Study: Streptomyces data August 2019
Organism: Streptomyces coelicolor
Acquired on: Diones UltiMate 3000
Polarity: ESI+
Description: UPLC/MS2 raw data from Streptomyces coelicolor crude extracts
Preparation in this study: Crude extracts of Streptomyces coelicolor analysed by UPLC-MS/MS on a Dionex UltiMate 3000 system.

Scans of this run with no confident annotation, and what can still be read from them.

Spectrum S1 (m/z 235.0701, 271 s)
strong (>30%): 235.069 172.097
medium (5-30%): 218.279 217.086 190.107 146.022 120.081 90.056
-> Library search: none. No confident formula. Low-mass fragments fit 120.081 C8H10N+, 90.056 C3H8NO2+.

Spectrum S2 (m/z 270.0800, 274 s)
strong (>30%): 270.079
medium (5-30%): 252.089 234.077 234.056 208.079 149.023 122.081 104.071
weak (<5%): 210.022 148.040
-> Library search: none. No confident formula. Low-mass fragments fit 104.071 C4H10NO2+.

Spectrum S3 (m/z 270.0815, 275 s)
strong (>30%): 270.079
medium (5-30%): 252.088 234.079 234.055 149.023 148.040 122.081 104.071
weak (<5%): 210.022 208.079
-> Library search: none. No confident formula. Low-mass fragments fit 122.081 C4H12NO3+, 104.071 C4H10NO2+.

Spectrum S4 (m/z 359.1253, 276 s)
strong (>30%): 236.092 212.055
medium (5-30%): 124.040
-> Best ion formula, uncertain: C18H19N2O6+.
Peak assignments: 124.040 C6H6NO2+ | 212.055 C9H10NO5+ (C9H9NO lost) | 236.092 C12H14NO4+ (C6H5NO2 lost)

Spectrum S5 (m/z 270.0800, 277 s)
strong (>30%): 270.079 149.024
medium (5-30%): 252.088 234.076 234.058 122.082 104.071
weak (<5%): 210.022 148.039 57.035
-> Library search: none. No confident formula. Precursor loses 2 H2O to 234.058. Low-mass fragments fit 104.071 C4H10NO2+, 57.035 C3H5O+.

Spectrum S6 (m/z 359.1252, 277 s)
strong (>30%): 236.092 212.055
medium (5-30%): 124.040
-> Best ion formula, uncertain: C18H19N2O6+.
Peak assignments: 124.040 C6H6NO2+ | 212.055 C9H10NO5+ (C9H9NO lost) | 236.092 C12H14NO4+ (C6H5NO2 lost)

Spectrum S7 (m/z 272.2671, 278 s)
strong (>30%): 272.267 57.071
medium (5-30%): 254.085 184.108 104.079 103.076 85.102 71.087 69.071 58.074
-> Ion C17H35O2+, likely [M+H]+ of C17H34O2; structure open. The selected precursor is its M+1 isotope peak.

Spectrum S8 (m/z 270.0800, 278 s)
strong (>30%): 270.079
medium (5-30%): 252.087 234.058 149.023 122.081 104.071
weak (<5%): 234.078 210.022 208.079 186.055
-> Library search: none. Tentative formulas, best first: C12H16NO4S+ 0.46. Precursor loses 2 H2O to 234.058. Low-mass fragments fit 104.071 C4H10NO2+.

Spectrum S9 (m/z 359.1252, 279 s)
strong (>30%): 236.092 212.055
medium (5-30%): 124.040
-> Best ion formula, uncertain: C18H19N2O6+.
Peak assignments: 124.040 C6H6NO2+ | 212.055 C9H10NO5+ (C9H9NO lost) | 236.092 C12H14NO4+ (C6H5NO2 lost)

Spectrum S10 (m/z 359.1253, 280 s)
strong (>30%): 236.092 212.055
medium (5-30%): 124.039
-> Best ion formula, uncertain: C18H19N2O6+.
Peak assignments: 124.039 C6H6NO2+ | 212.055 C9H10NO5+ (C9H9NO lost) | 236.092 C12H14NO4+ (C6H5NO2 lost)

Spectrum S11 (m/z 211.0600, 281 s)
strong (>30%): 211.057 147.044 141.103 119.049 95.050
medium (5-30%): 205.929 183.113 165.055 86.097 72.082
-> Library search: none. Tentative formulas, best first: C4H12N4O4P+ 0.23. Precursor loses CH2O2 + H2O to 147.044. Low-mass fragments fit 95.050 C6H7O+.

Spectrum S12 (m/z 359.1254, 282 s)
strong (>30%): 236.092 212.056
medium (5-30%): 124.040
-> Best ion formula, uncertain: C18H19N2O6+.
Peak assignments: 124.040 C6H6NO2+ | 212.056 C9H10NO5+ (C9H9NO lost) | 236.092 C12H14NO4+ (C6H5NO2 lost)

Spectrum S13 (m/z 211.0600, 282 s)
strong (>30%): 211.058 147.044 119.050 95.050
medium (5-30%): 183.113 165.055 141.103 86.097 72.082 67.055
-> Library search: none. Tentative formulas, best first: C4H12N4O4P+ 0.29. Precursor loses CH2O2 to 165.055, CH2O2 + H2O to 147.044. Low-mass fragments fit 95.050 C6H7O+, 67.055 C5H7+.

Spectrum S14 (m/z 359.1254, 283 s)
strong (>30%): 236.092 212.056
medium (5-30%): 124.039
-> Best ion formula, uncertain: C18H19N2O6+.
Peak assignments: 124.039 C6H6NO2+ | 212.056 C9H10NO5+ (C9H9NO lost) | 236.092 C12H14NO4+ (C6H5NO2 lost)

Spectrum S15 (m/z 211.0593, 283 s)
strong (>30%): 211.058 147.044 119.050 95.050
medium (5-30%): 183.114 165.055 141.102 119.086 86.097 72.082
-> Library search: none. No confident formula. Low-mass fragments fit 95.050 C6H7O+.

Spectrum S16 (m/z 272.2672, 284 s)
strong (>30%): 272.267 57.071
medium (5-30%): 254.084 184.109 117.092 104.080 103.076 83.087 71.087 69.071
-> Ion C17H35O2+, likely [M+H]+ of C17H34O2; structure open. Class: Fatty Acyls. The selected precursor is its M+1 isotope peak.

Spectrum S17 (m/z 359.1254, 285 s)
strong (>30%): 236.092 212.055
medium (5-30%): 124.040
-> Best ion formula, uncertain: C18H19N2O6+.
Peak assignments: 124.040 C6H6NO2+ | 212.055 C9H10NO5+ (C9H9NO lost) | 236.092 C12H14NO4+ (C6H5NO2 lost)

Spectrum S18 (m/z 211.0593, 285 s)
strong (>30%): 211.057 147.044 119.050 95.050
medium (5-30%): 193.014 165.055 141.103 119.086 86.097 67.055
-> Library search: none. No confident formula. Low-mass fragments fit 95.050 C6H7O+, 67.055 C5H7+.

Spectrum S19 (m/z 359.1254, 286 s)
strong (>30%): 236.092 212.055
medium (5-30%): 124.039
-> Best ion formula, uncertain: C18H19N2O6+.
Peak assignments: 124.039 C6H6NO2+ | 212.055 C9H10NO5+ (C9H9NO lost) | 236.092 C12H14NO4+ (C6H5NO2 lost)

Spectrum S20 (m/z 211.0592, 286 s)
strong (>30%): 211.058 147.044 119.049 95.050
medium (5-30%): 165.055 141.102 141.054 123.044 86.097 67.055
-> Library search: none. No confident formula. Low-mass fragments fit 95.050 C6H7O+, 67.055 C5H7+.

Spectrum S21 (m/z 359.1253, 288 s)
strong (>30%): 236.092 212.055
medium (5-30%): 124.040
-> Best ion formula, uncertain: C18H19N2O6+.
Peak assignments: 124.040 C6H6NO2+ | 212.055 C9H10NO5+ (C9H9NO lost) | 236.092 C12H14NO4+ (C6H5NO2 lost)

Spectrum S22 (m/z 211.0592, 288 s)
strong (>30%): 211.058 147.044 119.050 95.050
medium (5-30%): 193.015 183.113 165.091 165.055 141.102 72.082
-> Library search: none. No confident formula. Low-mass fragments fit 95.050 C6H7O+.

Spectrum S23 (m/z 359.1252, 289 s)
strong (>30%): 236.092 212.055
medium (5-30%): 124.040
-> Best ion formula, uncertain: C18H19N2O6+.
Peak assignments: 124.040 C6H6NO2+ | 212.055 C9H10NO5+ (C9H9NO lost) | 236.092 C12H14NO4+ (C6H5NO2 lost)

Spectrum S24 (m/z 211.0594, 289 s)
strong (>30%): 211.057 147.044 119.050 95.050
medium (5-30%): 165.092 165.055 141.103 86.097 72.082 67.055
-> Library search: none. Tentative formulas, best first: C4H12N4O4P+ 0.08. Low-mass fragments fit 95.050 C6H7O+, 67.055 C5H7+.

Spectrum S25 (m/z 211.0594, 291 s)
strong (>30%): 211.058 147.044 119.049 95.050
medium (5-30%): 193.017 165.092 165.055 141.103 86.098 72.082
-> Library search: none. No confident formula. Low-mass fragments fit 95.050 C6H7O+.

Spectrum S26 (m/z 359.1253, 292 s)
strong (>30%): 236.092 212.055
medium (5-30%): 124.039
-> Best ion formula, uncertain: C18H19N2O6+.
Peak assignments: 124.039 C6H6NO2+ | 212.055 C9H10NO5+ (C9H9NO lost) | 236.092 C12H14NO4+ (C6H5NO2 lost)

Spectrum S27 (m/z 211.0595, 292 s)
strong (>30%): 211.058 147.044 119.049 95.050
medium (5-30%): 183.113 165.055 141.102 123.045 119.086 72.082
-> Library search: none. Tentative formulas, best first: C4H12N4O4P+ 0.10. Low-mass fragments fit 123.045 C7H7O2+, 95.050 C6H7O+.

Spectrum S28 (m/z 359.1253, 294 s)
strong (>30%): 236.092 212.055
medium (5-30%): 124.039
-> Best ion formula, uncertain: C18H19N2O6+.
Peak assignments: 124.039 C6H6NO2+ | 212.055 C9H10NO5+ (C9H9NO lost) | 236.092 C12H14NO4+ (C6H5NO2 lost)

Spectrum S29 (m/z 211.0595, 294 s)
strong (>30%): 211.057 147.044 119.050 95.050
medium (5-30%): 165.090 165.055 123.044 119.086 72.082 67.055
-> Best ion formula, uncertain: C8H12NaO5+. This ion alone may not settle the call.
Peak assignments: 67.055 C5H7+ (C3H5NaO5 lost) | 95.050 C6H7O+ (C2H5NaO4 lost) | 119.050 C8H7O+ (H5NaO4 lost) | 123.044 C7H7O2+ (CH5NaO3 lost) | 211.057 C8H12NaO5+ (precursor)

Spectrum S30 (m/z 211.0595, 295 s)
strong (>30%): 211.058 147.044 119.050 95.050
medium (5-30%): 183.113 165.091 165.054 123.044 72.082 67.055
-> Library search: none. Tentative formulas, best first: C4H12N4O4P+ 0.11. Precursor loses CH2O2 to 165.054. Low-mass fragments fit 95.050 C6H7O+, 67.055 C5H7+.

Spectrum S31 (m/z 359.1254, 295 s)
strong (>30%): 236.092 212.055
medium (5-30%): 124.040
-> Best ion formula, uncertain: C18H19N2O6+.
Peak assignments: 124.040 C6H6NO2+ | 212.055 C9H10NO5+ (C9H9NO lost) | 236.092 C12H14NO4+ (C6H5NO2 lost)

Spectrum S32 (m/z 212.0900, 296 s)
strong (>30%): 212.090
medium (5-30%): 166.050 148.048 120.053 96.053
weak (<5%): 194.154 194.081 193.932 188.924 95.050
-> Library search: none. No confident formula.

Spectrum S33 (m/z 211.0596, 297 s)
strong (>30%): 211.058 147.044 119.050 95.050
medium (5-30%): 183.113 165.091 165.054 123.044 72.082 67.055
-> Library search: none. Tentative formulas, best first: C4H12N4O4P+ 0.43. Precursor loses CH2O2 to 165.054. Low-mass fragments fit 95.050 C6H7O+, 67.055 C5H7+.

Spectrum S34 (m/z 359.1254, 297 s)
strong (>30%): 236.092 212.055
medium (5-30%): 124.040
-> Best ion formula, uncertain: C18H19N2O6+.
Peak assignments: 124.040 C6H6NO2+ | 212.055 C9H10NO5+ (C9H9NO lost) | 236.092 C12H14NO4+ (C6H5NO2 lost)
